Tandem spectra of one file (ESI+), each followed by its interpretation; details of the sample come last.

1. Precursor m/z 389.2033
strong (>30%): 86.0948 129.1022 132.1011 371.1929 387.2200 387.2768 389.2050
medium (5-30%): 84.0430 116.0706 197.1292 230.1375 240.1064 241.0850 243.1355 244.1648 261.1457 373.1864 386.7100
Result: By mass alone: 129.1022 C6H13N2O+, 116.0706 C5H10NO2+. Elutes at 1.9 min.

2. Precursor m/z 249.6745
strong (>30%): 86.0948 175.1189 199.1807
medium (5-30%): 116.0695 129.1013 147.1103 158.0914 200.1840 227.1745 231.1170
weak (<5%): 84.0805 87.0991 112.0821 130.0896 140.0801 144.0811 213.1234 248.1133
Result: Unknown. Elutes at 1.9 min.

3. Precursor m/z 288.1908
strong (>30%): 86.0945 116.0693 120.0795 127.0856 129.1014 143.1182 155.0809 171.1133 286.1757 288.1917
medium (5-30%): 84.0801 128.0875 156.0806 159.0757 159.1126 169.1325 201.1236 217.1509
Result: Ion C13H26N3O4+, likely [M+H]+ of C13H25N3O4; structure open. (p = 0.94). Elutes at 1.9 min.
Chance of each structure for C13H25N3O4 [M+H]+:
- Gly-Leu-Val, CC(C)CC(NC(=O)CN)C(=O)NC(C(=O)O)C(C)C, p=0.06
- Gly-Ile-Val, CCC(C)C(NC(=O)CN)C(=O)NC(C(=O)O)C(C)C, p=0.04
- something else, p=0.90
Fragment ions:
- 288.1917: C13H26N3O4+ precursor
- 201.1236: C9H17N2O3+ (C4H9NO lost)
- 171.1133: C8H15N2O2+ (C5H11NO2 lost)
- 169.1325: C9H17N2O+ (C4H9NO3 lost)
- 159.1126: C7H15N2O2+ (C6H11NO2 lost)
- 159.0757: C6H11N2O3+ (C7H15NO lost)
- 156.0806: C11H10N+ (C2H16N2O4 lost)
- 155.0809: C7H11N2O2+ (C6H15NO2 lost)
- 143.1182: C7H15N2O+ (C6H11NO3 lost)
- 129.1014: C6H13N2O+ (C7H13NO3 lost)
- 127.0856: C6H11N2O+ (C7H15NO3 lost)
- 120.0795: C8H10N+ (C5H16N2O4 lost)
- 116.0693: C5H10NO2+ (C8H16N2O2 lost)
- 84.0801: C5H10N+

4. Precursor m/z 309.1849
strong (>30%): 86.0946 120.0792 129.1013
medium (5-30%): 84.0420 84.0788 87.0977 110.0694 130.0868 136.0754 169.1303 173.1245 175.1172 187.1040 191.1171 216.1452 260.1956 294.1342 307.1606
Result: By mass alone: 130.0868 C6H12NO2+. Elutes at 1.9 min.

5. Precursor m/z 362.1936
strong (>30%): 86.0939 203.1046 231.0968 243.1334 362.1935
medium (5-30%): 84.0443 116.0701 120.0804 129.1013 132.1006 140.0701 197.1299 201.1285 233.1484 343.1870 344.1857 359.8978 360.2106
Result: Ion C15H28N3O7+, likely [M+H]+ of C15H27N3O7; structure open. This scan alone may not settle the call. (p = 0.93). Elutes at 1.9 min.
Chance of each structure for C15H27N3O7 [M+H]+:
- Glu-Thr-Ile, CCC(C)C(NC(=O)C(NC(=O)C(N)CCC(=O)O)C(C)O)C(=O)O, p=0.08
- Glu-Thr-Leu, CC(C)CC(NC(=O)C(NC(=O)C(N)CCC(=O)O)C(C)O)C(=O)O, p=0.03
- something else, p=0.89
Fragment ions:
- 362.1935: C15H28N3O7+ precursor
- 243.1334: C11H19N2O4+ (C4H9NO3 lost)
- 233.1484: C10H21N2O4+ (C5H7NO3 lost)
- 231.0968: C9H15N2O5+ (C6H13NO2 lost)
- 203.1046: C13H15O2+ (C2H13N3O5 lost)
- 140.0701: C7H10NO2+
- 132.1006: C6H14NO2+
- 129.1013: C6H13N2O+
- 120.0804: C8H10N+
- 116.0701: C5H10NO2+
- 84.0443: C4H6NO+

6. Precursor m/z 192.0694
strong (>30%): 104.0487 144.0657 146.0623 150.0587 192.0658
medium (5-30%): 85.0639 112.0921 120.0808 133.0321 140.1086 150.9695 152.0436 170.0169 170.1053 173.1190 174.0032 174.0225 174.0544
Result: Mass differences fit C2H2O to 150.0587, CH2O2 to 146.0623, CH4S to 144.0657. Candidate ion formulas, none certain: C7H14NO3S+ (score 0.92, explains 49%). The first would be C7H13NO3S as [M+H]+. Assuming C7H14NO3S+: assigned ions: 150.0587 C5H12NO2S+, 146.0623 C6H12NOS+, 144.0657 C6H10NO3+, 133.0321 C5H9O2S+, 104.0487 C7H6N+, 85.0639 C5H9O+. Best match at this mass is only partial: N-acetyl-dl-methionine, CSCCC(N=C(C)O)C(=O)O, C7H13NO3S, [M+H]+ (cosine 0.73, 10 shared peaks). Elutes at 1.9 min.

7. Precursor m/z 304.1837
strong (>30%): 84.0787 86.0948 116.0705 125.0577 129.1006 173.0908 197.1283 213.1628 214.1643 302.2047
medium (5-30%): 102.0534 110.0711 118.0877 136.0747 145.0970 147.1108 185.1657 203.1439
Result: By mass alone: 173.0908 C7H13N2O3+. Elutes at 1.9 min.

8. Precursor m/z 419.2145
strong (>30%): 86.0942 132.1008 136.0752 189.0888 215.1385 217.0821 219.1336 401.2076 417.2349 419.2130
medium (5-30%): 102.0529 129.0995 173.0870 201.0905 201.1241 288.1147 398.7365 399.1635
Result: Ion C17H31N4O8+, likely [M+H]+ of C17H30N4O8; structure open. This scan alone may not settle the call. (p = 0.74). Elutes at 1.9 min.
Fragment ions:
- 419.2130: C17H31N4O8+ precursor
- 219.1336: C9H19N2O4+
- 217.0821: C8H13N2O5+
- 215.1385: C10H19N2O3+
- 201.1241: C12H15N3+•
- 201.0905: C13H13O2+
- 189.0888: C10H11N3O+•
- 136.0752: C8H10NO+
- 132.1008: C6H14NO2+

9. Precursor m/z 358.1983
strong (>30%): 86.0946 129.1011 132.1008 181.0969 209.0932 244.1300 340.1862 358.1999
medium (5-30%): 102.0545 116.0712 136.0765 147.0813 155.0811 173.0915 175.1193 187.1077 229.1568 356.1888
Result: Mass differences fit H2O to 340.1862. By mass alone: 102.0545 C4H8NO2+. Elutes at 1.9 min.

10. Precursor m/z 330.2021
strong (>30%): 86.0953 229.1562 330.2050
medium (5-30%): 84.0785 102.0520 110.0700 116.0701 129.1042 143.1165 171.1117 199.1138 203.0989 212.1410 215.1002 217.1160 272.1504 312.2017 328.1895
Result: By mass alone: 116.0701 C5H10NO2+, 86.0953 C5H12N+. Elutes at 1.9 min.

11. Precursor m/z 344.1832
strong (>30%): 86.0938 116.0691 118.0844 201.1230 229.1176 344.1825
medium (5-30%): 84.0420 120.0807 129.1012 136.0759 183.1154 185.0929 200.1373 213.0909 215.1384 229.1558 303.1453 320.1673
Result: Ion C15H26N3O6+, likely [M+H]+ of C15H25N3O6; structure open. This scan alone may not settle the call. (p = 0.76). Elutes at 2.0 min.
Chance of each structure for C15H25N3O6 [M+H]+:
- Val-Glu-Pro, CC(C)C(N)C(=O)NC(CCC(=O)O)C(=O)N1CCCC1C(=O)O, p=0.45
- Glu-Val-Pro, CC(C)C(NC(=O)C(N)CCC(=O)O)C(=O)N1CCCC1C(=O)O, p=0.05
- something else, p=0.50
Fragment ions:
- 344.1825: C15H26N3O6+ precursor
- 229.1558: C14H19N3+•
- 229.1176: C10H17N2O4+ (C5H9NO2 lost)
- 215.1384: C10H19N2O3+ (C5H7NO3 lost)
- 213.0909: C14H13O2+ (CH13N3O4 lost)
- 201.1230: C9H17N2O3+ (C6H9NO3 lost)
- 200.1373: C9H18N3O2+ (C6H8O4 lost)
- 185.0929: C11H11N3+•
- 183.1154: C14H15+ (CH11N3O6 lost)
- 136.0759: C8H10NO+
- 129.1012: C6H13N2O+
- 120.0807: C8H10N+
- 116.0691: C5H10NO2+

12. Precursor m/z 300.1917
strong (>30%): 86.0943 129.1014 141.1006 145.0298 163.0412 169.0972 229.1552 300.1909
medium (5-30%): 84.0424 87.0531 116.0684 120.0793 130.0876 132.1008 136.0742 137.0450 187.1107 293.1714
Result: Ion C14H26N3O4+, likely [M+H]+ of C14H25N3O4; structure open. Elutes at 2.0 min.

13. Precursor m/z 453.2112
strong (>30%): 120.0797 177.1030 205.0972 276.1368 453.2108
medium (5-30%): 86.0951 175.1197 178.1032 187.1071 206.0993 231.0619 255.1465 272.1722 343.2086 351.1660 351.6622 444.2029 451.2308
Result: By mass alone: 120.0797 C8H10N+, 86.0951 C5H12N+. Elutes at 2.0 min.

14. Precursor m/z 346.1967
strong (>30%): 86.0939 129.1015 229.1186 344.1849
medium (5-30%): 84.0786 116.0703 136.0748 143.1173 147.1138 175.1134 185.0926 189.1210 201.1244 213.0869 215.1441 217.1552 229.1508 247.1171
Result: Mass differences fit C8H13NO5 to 143.1173. By mass alone: 116.0703 C5H10NO2+. Elutes at 2.0 min.

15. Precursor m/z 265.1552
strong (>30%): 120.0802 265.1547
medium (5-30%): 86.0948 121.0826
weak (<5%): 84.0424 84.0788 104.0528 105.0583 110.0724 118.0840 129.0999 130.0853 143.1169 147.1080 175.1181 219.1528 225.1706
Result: Ion C14H21N2O3+, likely [M+H]+ of C14H20N2O3; structure open. This scan alone may not settle the call. (p = 0.83). Elutes at 2.0 min.
Chance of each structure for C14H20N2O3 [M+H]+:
- Phenylalanylvaline, CC(C)C(NC(=O)C(N)Cc1ccccc1)C(=O)O, p=0.12
- something else, p=0.88
Fragment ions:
- 265.1547: C14H21N2O3+ precursor
- 120.0802: C8H10N+ (C6H11NO3 lost)

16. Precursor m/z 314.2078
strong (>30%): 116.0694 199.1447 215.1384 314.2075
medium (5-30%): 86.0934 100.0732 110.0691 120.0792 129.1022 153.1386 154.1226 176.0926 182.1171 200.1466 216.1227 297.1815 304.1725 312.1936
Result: Ion C15H28N3O4+, likely [M+H]+ of C15H27N3O4; structure open. Elutes at 2.0 min.

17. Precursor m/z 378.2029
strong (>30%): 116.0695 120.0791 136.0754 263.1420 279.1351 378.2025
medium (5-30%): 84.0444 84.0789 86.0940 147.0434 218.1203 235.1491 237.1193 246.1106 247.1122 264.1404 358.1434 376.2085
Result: Tentatively Tyr-Val-Pro, CC(C)C(NC(=O)C(N)Cc1ccc(O)cc1)C(=O)N1CCCC1C(=O)O or a related isomer (C19H27N3O5, [M+H]+). (p = 0.51). Elutes at 2.0 min.
Chance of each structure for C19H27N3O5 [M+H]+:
- Tyr-Val-Pro, CC(C)C(NC(=O)C(N)Cc1ccc(O)cc1)C(=O)N1CCCC1C(=O)O, p=0.11
- Val-Tyr-Pro, CC(C)C(N)C(=O)NC(Cc1ccc(O)cc1)C(=O)N1CCCC1C(=O)O, p=0.08
- something else, p=0.81
Fragment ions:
- 378.2025: C19H28N3O5+ precursor
- 279.1351: C17H17N3O+•
- 263.1420: C17H17N3+•
- 247.1122: C18H15O+ (CH13N3O4 lost)
- 246.1106: C14H16NO3+ (C5H12N2O2 lost)
- 147.0434: C9H7O2+
- 136.0754: C8H10NO+
- 116.0695: C5H10NO2+
- 84.0444: C4H6NO+

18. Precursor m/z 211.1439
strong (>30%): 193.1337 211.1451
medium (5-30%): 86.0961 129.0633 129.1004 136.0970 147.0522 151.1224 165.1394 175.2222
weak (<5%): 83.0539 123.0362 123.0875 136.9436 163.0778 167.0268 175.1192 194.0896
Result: Mass differences fit C2H4O2 to 151.1224. Candidate ion formulas, none certain: C11H19N2O2+ (score 0.88, explains 37%). The first would be C11H18N2O2 as [M+H]+. Assuming C11H19N2O2+: assigned ions: 193.1337 C11H17N2O+, 151.1224 C9H15N2+, 86.0961 C5H12N+. Elutes at 2.0 min.

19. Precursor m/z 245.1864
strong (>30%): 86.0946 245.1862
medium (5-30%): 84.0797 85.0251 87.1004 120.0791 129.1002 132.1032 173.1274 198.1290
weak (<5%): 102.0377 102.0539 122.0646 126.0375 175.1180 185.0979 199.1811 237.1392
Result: Ion formula C12H25N2O3+; adduct and structure open. This scan alone may not settle the call. Some main peaks are unassigned, so the spectrum may be mixed. Elutes at 2.1 min.

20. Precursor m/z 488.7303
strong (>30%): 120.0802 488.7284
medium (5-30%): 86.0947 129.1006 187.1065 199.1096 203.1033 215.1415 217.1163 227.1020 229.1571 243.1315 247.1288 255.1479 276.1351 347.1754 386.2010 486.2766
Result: By mass alone: 120.0802 C8H10N+. Elutes at 2.1 min.

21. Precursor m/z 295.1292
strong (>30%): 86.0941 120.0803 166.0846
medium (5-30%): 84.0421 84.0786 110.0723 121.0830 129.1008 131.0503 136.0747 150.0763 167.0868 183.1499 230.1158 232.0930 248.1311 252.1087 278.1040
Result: [M+H]+ of C14H18N2O5; best candidate, uncertain: Glutamylphenylalanine, NC(CCC(=O)NC(Cc1ccccc1)C(=O)O)C(=O)O. (p = 0.56). Elutes at 2.1 min.
Chance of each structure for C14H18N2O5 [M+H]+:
- Glutamylphenylalanine, NC(CCC(=O)NC(Cc1ccccc1)C(=O)O)C(=O)O, p=0.56
- something else, p=0.44
Fragment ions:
- 166.0846: C9H12NO2+ (C5H7NO3 lost)
- 150.0763: C5H12NO4+ (C9H7NO lost)
- 136.0747: C8H10NO+ (C6H9NO4 lost)
- 129.1008: C6H13N2O+ (C8H6O4 lost)
- 120.0803: C8H10N+ (C6H9NO5 lost)

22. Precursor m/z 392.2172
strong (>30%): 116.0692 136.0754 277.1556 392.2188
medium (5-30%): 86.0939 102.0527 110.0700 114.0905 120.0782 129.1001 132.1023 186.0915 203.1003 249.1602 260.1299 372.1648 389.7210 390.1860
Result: Best ion formula, uncertain: C20H30N3O5+. This scan alone may not settle the call. (p = 0.76). Elutes at 2.1 min.
Chance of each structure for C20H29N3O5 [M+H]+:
- Leu-Tyr-Pro, CC(C)CC(N)C(=O)NC(Cc1ccc(O)cc1)C(=O)N1CCCC1C(=O)O, p=0.11
- Ile-Tyr-Pro, CCC(C)C(N)C(=O)NC(Cc1ccc(O)cc1)C(=O)N1CCCC1C(=O)O, p=0.07
- Tyr-Ile-Pro, CCC(C)C(NC(=O)C(N)Cc1ccc(O)cc1)C(=O)N1CCCC1C(=O)O, p=0.05
- Tyr-Leu-Pro, CC(C)CC(NC(=O)C(N)Cc1ccc(O)cc1)C(=O)N1CCCC1C(=O)O, p=0.05
- something else, p=0.72
Fragment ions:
- 392.2188: C20H30N3O5+ precursor
- 277.1556: C18H19N3+•
- 260.1299: C18H16N2+•
- 249.1602: C14H21N2O2+ (C6H9NO3 lost)
- 186.0915: C12H12NO+
- 136.0754: C8H10NO+
- 132.1023: C6H14NO2+
- 116.0692: C5H10NO2+
- 114.0905: C6H12NO+
- 110.0700: C5H8N3+

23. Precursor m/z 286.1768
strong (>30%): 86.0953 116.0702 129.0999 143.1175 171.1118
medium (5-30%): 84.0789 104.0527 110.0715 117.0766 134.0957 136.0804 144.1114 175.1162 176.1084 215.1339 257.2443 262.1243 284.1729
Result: Ion C13H24N3O4+, likely [M+H]+ of C13H23N3O4; structure open. This scan alone may not settle the call. (p = 0.92). Elutes at 2.1 min.
Fragment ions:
- 171.1118: C8H15N2O2+ (C5H9NO2 lost)
- 143.1175: C7H15N2O+ (C6H9NO3 lost)
- 134.0957: C9H12N+ (C4H12N2O4 lost)
- 116.0702: C5H10NO2+ (C8H14N2O2 lost)
- 110.0715: C5H8N3+ (C8H16O4 lost)
- 86.0953: C5H12N+

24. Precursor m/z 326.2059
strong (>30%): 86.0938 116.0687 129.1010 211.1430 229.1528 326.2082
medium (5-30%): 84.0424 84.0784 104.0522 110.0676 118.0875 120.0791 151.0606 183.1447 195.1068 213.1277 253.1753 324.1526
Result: Best ion formula, uncertain: C16H28N3O4+. This scan alone may not settle the call. Elutes at 2.1 min.

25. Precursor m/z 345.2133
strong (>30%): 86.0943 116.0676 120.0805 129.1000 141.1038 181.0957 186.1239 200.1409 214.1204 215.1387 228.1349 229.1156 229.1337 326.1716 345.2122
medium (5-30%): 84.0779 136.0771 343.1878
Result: Ion C15H29N4O5+, likely [M+H]+ of C15H28N4O5; structure open. (p = 0.73). Elutes at 2.1 min.
Fragment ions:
- 345.2122: C15H29N4O5+ precursor
- 229.1337: C14H17N2O+ (CH12N2O4 lost)
- 215.1387: C10H19N2O3+ (C5H10N2O2 lost)
- 186.1239: C8H16N3O2+ (C7H13NO3 lost)
- 181.0957: C9H13N2O2+ (C6H16N2O3 lost)
- 120.0805: C8H10N+

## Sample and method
Species: Mus musculus
MS platform: maXis
Study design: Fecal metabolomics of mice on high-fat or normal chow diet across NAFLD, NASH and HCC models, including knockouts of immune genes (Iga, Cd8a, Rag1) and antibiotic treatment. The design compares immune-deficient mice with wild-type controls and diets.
Treatment: high-fat diet
Health: NASH, obesity, CD8KO
Strain: C57Bl/6
Time: 6 months
Material: feces
Genotype: Cd8a knockout
Antibiotics: none
Extract: ethanol-water (9:1)
Method: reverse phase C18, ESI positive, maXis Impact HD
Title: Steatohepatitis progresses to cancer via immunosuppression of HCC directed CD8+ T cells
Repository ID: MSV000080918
